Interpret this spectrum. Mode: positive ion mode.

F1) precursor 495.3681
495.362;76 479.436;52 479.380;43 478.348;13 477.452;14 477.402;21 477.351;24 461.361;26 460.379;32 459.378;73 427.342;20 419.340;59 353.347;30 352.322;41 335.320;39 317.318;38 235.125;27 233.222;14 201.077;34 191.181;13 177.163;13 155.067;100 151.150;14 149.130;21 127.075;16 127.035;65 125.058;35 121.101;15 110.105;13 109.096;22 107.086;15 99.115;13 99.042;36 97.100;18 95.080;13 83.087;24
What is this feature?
Low-mass fragments fit 99.115 C7H15+, 97.100 C7H13+, 83.087 C6H11+. Eluted at 956 s.

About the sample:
Source: Euphorbia platyclada
Acquired on: Maxis II q-TOF
Preparation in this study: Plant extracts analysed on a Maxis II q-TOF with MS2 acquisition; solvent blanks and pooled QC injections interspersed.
Data set: Various plant parts
